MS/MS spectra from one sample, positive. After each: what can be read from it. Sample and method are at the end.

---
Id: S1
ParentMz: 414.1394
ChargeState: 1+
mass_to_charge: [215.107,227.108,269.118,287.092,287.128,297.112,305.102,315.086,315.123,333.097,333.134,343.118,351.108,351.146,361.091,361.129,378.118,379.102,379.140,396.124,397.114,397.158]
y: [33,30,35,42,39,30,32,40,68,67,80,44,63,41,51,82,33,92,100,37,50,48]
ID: Composition C18H24NO10+; not identified further. (p = 0.98). Observed at 3.4 min.
Fragment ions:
- m/z 397.114 C18H21O10+
- m/z 379.102 C18H19O9+
- m/z 378.118 C18H20NO8+
- m/z 361.091 C18H17O8+
- m/z 351.108 C17H19O8+
- m/z 333.097 C17H17O7+
- m/z 315.086 C17H15O6+
- m/z 305.102 C16H17O6+
- m/z 287.128 C17H19O4+
- m/z 287.092 C16H15O5+
- m/z 269.118 C17H17O3+
- m/z 215.107 C14H15O2+

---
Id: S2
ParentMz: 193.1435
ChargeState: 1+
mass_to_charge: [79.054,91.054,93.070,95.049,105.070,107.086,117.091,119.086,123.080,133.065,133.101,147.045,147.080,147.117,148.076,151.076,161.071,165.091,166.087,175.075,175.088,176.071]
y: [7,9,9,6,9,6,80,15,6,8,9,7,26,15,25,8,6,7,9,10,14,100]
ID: C9H21O4+; most likely C9H20O4 as [M+H]+. No structure assigned. Observed at 3.5 min.

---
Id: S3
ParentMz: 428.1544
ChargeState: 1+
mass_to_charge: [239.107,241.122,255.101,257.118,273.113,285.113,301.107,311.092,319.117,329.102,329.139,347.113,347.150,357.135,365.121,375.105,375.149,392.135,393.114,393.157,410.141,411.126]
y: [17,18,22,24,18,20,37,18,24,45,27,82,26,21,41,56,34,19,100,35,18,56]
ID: C19H26NO10+; most likely C19H22O10 as [M+NH4]+. No structure assigned. (p = 0.88). Observed at 3.5 min.
Fragment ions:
- m/z 392.135 C19H22NO8+
- m/z 347.113 C18H19O7+
- m/z 329.102 C18H17O6+
- m/z 319.117 C17H19O6+
- m/z 311.092 C18H15O5+
- m/z 301.107 C17H17O5+
- m/z 285.113 C17H17O4+
- m/z 273.113 C16H17O4+
- m/z 257.118 C16H17O3+
- m/z 255.101 C16H15O3+
- m/z 241.122 C16H17O2+
- m/z 239.107 C16H15O2+

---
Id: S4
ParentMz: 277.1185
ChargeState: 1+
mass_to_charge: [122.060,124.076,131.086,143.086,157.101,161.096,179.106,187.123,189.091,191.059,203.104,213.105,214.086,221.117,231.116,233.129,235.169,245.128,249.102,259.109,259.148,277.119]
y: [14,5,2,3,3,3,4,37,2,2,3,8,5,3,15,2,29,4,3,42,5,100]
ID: C14H17N2O4+; most likely C14H16N2O4 as [M+H]+. No structure assigned. (p = 0.70). Observed at 3.5 min.
Fragment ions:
- m/z 277.119 C14H17N2O4+ precursor
- m/z 259.109 C14H15N2O3+
- m/z 233.129 C13H17N2O2+
- m/z 221.117 C13H17O3+
- m/z 214.086 C13H12NO2+
- m/z 189.091 C12H13O2+
- m/z 187.123 C12H15N2+
- m/z 179.106 C11H15O2+
- m/z 161.096 C11H13O+
- m/z 157.101 C12H13+
- m/z 143.086 C11H11+
- m/z 131.086 C10H11+
- m/z 124.076 C7H10NO+
- m/z 122.060 C7H8NO+

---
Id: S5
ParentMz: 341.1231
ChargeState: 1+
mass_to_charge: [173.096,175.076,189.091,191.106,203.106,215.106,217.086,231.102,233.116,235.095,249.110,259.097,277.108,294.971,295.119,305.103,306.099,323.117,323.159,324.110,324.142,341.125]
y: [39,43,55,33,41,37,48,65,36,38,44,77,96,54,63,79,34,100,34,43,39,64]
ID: C16H21O8+; most likely C16H20O8 as [M+H]+. No structure assigned. (p = 0.81). Observed at 3.5 min.
Fragment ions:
- m/z 341.125 C16H21O8+ precursor
- m/z 277.108 C15H17O5+
- m/z 259.097 C15H15O4+
- m/z 231.102 C14H15O3+
- m/z 217.086 C13H13O3+
- m/z 215.106 C14H15O2+
- m/z 203.106 C13H15O2+
- m/z 189.091 C12H13O2+
- m/z 175.076 C11H11O2+
- m/z 173.096 C12H13O+

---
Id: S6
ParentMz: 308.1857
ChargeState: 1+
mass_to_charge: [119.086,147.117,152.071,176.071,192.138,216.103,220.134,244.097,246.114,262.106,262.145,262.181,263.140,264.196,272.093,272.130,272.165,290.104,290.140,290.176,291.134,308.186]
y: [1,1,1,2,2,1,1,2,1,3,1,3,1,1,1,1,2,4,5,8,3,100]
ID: Best ion formula, uncertain: C17H26NO4+. (p = 0.56). Observed at 3.5 min.
Fragment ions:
- m/z 308.186 C17H26NO4+ precursor
- m/z 290.176 C17H24NO3+
- m/z 272.165 C17H22NO2+
- m/z 264.196 C16H26NO2+
- m/z 262.181 C16H24NO2+
- m/z 262.145 C15H20NO3+
- m/z 246.114 C14H16NO3+
- m/z 220.134 C13H18NO2+
- m/z 192.138 C12H18NO+
- m/z 176.071 C10H10NO2+
- m/z 152.071 C8H10NO2+
- m/z 147.117 C11H15+
- m/z 119.086 C9H11+

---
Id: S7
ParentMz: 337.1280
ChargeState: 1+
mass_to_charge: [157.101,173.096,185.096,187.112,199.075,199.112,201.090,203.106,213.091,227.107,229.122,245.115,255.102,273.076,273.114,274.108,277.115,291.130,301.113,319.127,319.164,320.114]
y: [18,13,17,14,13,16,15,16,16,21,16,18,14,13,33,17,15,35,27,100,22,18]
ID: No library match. Formula: undetermined. Low-mass fragments fit 157.101 C12H13+. Observed at 3.5 min.

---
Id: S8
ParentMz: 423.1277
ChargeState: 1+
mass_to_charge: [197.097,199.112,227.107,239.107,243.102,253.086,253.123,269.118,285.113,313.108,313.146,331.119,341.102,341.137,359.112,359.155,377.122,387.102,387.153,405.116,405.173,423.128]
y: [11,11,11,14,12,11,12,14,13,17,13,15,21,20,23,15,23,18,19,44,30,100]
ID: Best ion formula, uncertain: C20H23O10+. (p = 0.79). Observed at 3.6 min.
Fragment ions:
- m/z 423.128 C20H23O10+ precursor
- m/z 359.112 C19H19O7+
- m/z 341.102 C19H17O6+
- m/z 313.108 C18H17O5+
- m/z 285.113 C17H17O4+
- m/z 269.118 C17H17O3+
- m/z 253.123 C17H17O2+
- m/z 253.086 C16H13O3+
- m/z 243.102 C15H15O3+
- m/z 239.107 C16H15O2+
- m/z 227.107 C15H15O2+
- m/z 199.112 C14H15O+
- m/z 197.097 C14H13O+

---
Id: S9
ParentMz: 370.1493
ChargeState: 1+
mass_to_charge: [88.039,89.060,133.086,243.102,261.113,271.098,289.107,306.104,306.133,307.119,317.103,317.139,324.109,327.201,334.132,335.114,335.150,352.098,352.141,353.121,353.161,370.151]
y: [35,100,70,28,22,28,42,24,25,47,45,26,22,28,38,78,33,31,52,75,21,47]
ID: Composition C17H24NO8+; not identified further. Observed at 3.6 min.

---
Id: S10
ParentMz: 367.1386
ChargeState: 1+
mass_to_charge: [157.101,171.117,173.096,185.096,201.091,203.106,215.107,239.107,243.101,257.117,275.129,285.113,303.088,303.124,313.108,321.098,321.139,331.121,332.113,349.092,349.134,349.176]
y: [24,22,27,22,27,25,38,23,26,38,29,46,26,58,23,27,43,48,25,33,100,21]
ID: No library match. Formula: undetermined. Precursor loses C2H6O to 321.098. Low-mass fragments fit 171.117 C13H15+, 157.101 C12H13+. Observed at 3.6 min.

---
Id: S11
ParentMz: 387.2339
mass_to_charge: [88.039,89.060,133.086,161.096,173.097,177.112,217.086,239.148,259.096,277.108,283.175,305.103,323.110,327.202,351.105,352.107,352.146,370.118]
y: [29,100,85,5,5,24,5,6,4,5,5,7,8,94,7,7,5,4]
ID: C15H35N2O9+; most likely C15H31NO9 as [M+NH4]+. No structure assigned. (p = 0.83). Observed at 3.6 min.
Fragment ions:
- m/z 327.202 C14H31O8+
- m/z 283.175 C12H27O7+
- m/z 239.148 C10H23O6+
- m/z 177.112 C8H17O4+
- m/z 173.097 C12H13O+
- m/z 161.096 C11H13O+
- m/z 133.086 C6H13O3+
- m/z 89.060 C4H9O2+
- m/z 88.039 C3H6NO2+
Candidates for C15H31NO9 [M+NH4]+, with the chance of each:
- NC(=O)OCCOCCOCCOCCOCCOCCOCCO (in silico) (20%)
- none of these (80%)

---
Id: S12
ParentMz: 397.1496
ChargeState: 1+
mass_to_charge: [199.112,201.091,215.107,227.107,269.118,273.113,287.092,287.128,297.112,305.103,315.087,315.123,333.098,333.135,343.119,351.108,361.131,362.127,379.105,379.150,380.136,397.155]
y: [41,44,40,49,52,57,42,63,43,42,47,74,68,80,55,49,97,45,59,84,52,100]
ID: C19H25O9+; most likely C19H24O9 as [M+H]+. No structure assigned. (p = 0.97). Observed at 3.6 min.
Fragment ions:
- m/z 351.108 C17H19O8+
- m/z 343.119 C19H19O6+
- m/z 333.098 C17H17O7+
- m/z 315.123 C18H19O5+
- m/z 315.087 C17H15O6+
- m/z 305.103 C16H17O6+
- m/z 297.112 C18H17O4+
- m/z 287.128 C17H19O4+
- m/z 287.092 C16H15O5+
- m/z 273.113 C16H17O4+
- m/z 269.118 C17H17O3+
- m/z 227.107 C15H15O2+
- m/z 215.107 C14H15O2+
- m/z 201.091 C13H13O2+
- m/z 199.112 C14H15O+

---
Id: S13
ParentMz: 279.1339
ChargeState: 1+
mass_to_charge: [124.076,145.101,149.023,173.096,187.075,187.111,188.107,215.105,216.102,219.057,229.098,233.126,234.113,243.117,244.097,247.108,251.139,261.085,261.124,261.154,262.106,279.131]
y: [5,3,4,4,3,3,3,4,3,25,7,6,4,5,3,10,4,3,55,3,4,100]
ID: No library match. Formula: undetermined. Precursor loses H2O to 261.124, CH4O to 247.108. Low-mass fragments fit 145.101 C11H13+, 124.076 C7H10NO+. Observed at 3.6 min.

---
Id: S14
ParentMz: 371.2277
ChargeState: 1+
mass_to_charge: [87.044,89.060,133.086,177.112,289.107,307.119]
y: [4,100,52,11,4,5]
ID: Tentatively Octaethylene glycol, OCCOCCOCCOCCOCCOCCOCCOCCO (C16H34O9, [M+H]+). (p = 0.64). Observed at 3.6 min.
Fragment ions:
- m/z 177.112 C8H17O4+
- m/z 133.086 C6H13O3+
- m/z 89.060 C4H9O2+
- m/z 87.044 C4H7O2+
Candidates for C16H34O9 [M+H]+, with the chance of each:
- Octaethylene glycol, OCCOCCOCCOCCOCCOCCOCCOCCO (64%)
- none of these (36%)

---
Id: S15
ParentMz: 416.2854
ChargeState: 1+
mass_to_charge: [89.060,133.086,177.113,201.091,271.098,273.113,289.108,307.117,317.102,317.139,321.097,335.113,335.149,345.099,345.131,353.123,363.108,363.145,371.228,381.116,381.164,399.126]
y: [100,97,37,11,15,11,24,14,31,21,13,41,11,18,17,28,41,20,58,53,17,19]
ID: C18H42NO9+; most likely C18H38O9 as [M+NH4]+. No structure assigned. Some main peaks are unassigned, so the spectrum may be mixed. Observed at 3.6 min.

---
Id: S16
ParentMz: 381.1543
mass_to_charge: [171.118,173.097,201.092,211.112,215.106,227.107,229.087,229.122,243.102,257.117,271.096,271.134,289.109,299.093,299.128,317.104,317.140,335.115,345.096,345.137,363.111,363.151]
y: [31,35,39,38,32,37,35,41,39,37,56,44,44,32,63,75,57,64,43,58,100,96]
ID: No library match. Formula: undetermined. Precursor loses C6H12O6 to 201.092. Observed at 3.7 min.

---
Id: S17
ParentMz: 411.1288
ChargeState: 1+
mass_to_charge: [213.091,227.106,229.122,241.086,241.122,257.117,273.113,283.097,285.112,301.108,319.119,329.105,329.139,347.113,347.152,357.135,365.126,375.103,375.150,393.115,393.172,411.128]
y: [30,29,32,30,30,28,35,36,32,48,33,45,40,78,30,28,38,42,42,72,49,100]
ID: C19H23O10+; most likely C19H22O10 as [M+H]+. No structure assigned. (p = 0.85). Observed at 3.7 min.
Fragment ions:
- m/z 411.128 C19H23O10+ precursor
- m/z 347.113 C18H19O7+
- m/z 319.119 C17H19O6+
- m/z 301.108 C17H17O5+
- m/z 285.112 C17H17O4+
- m/z 283.097 C17H15O4+
- m/z 273.113 C16H17O4+
- m/z 257.117 C16H17O3+
- m/z 241.122 C16H17O2+
- m/z 241.086 C15H13O3+
- m/z 229.122 C15H17O2+
- m/z 227.106 C15H15O2+
- m/z 213.091 C14H13O2+

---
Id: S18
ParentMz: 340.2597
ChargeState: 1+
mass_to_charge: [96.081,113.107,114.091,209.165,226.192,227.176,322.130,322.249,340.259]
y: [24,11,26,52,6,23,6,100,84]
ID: Tentatively O=C1CCCCCNC(=O)CCCCCNC(=O)CCCCCN1 (C18H33N3O3, [M+H]+). Class: Lactams. (p = 0.69). Observed at 3.8 min.
Fragment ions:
- m/z 340.259 C18H34N3O3+ precursor
- m/z 322.249 C18H32N3O2+
- m/z 227.176 C12H23N2O2+
- m/z 226.192 C12H24N3O+
- m/z 209.165 C12H21N2O+
- m/z 114.091 C6H12NO+
- m/z 113.107 C6H13N2+
- m/z 96.081 C6H10N+
Candidates, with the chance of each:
- O=C1CCCCCNC(=O)CCCCCNC(=O)CCCCCN1 as [M+H]+ (69%)
- 6-[6-(6-aminohexanoylamino)hexanoylamino]hexanoic acid, NCCCCCC(=O)NCCCCCC(=O)NCCCCCC(=O)O as [M+H-H2O]+ (3%)
- none of these (28%)

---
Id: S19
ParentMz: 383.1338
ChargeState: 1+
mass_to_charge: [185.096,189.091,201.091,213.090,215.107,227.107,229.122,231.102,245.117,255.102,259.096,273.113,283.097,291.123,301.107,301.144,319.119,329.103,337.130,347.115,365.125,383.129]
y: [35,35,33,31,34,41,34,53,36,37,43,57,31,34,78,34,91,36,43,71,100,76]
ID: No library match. Formula: undetermined. Precursor loses 3 H2O to 329.103, CH2O2 + H2O to 319.119. Observed at 3.8 min.

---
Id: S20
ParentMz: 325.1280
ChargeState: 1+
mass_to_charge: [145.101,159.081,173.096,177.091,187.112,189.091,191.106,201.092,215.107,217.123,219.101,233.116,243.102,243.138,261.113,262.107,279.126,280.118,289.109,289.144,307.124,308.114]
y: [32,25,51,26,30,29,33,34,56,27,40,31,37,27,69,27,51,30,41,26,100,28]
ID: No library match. Formula: undetermined. Low-mass fragments fit 145.101 C11H13+. Observed at 3.9 min.

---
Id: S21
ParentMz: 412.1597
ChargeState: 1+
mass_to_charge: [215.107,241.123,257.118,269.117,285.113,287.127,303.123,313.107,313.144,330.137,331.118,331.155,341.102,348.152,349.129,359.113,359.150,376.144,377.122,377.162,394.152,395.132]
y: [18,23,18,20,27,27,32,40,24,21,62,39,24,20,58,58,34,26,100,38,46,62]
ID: C19H26NO9+; most likely C19H22O9 as [M+NH4]+. No structure assigned. (p = 0.89). Observed at 3.9 min.
Fragment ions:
- m/z 359.113 C19H19O7+
- m/z 349.129 C18H21O7+
- m/z 341.102 C19H17O6+
- m/z 331.118 C18H19O6+
- m/z 313.107 C18H17O5+
- m/z 303.123 C17H19O5+
- m/z 287.127 C17H19O4+
- m/z 285.113 C17H17O4+
- m/z 269.117 C17H17O3+
- m/z 257.118 C16H17O3+
- m/z 241.123 C16H17O2+
- m/z 215.107 C14H15O2+

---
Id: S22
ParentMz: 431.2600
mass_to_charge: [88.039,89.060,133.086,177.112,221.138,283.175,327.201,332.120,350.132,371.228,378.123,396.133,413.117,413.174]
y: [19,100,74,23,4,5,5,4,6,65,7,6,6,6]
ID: C17H39N2O10+; most likely C17H35NO10 as [M+NH4]+. No structure assigned. (p = 0.79). Observed at 3.9 min.
Fragment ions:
- m/z 371.228 C16H35O9+
- m/z 327.201 C14H31O8+
- m/z 283.175 C12H27O7+
- m/z 221.138 C10H21O5+
- m/z 177.112 C8H17O4+
- m/z 133.086 C6H13O3+
- m/z 89.060 C4H9O2+
- m/z 88.039 C3H6NO2+
Candidates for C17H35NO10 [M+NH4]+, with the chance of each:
- NC(=O)OCCOCCOCCOCCOCCOCCOCCOCCO (in silico) (22%)
- none of these (78%)

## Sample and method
Source given for the study: environmental samples
MS platform: Q Exactive
Study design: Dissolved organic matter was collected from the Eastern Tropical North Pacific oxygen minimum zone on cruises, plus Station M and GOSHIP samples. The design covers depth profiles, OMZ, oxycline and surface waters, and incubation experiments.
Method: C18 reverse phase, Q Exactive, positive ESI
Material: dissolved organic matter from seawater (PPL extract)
Extract: solid phase extraction (PPL), methanol
Study: Lab ETNP 2017 and 2018
